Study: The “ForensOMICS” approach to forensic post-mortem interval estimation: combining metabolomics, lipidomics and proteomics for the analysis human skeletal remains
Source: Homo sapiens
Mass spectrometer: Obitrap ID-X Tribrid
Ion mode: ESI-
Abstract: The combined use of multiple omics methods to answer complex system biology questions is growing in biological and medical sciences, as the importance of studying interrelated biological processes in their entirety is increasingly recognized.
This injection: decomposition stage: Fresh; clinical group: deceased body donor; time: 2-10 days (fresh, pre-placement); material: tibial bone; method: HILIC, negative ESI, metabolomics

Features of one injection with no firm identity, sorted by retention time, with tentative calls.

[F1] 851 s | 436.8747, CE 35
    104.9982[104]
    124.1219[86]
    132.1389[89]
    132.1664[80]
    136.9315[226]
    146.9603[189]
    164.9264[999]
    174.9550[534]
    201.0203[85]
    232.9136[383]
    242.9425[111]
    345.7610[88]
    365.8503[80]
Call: Reads as inorganic or metal-containing ion.

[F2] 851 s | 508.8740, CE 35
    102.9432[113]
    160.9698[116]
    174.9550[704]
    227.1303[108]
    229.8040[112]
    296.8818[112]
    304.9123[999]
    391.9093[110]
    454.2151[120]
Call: Reads as inorganic or metal-containing ion. The spectrum may be mixed.

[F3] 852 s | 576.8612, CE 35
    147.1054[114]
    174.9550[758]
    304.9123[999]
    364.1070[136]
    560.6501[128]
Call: Reads as inorganic or metal-containing ion.

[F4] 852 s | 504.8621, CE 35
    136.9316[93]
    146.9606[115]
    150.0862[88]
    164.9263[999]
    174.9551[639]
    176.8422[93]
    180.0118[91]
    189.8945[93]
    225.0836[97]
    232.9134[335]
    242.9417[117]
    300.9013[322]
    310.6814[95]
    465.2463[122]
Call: Reads as inorganic or metal-containing ion.

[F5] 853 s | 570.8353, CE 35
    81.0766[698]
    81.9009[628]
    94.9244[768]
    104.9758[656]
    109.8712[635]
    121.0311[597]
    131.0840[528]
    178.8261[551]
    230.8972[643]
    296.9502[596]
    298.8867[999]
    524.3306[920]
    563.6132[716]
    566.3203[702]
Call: Reads as inorganic or metal-containing ion.

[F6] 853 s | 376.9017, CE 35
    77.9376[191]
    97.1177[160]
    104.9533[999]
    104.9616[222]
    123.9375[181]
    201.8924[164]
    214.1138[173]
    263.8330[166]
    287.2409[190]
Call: Reads as inorganic or metal-containing ion. The spectrum may be mixed.

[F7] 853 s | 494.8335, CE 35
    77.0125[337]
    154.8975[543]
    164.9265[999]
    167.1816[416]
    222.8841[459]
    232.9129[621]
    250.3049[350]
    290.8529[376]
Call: Reads as inorganic or metal-containing ion. The spectrum may be mixed.

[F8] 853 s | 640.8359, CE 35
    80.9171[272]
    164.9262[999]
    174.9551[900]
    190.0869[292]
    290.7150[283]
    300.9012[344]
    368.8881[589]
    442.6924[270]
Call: Reads as inorganic or metal-containing ion.
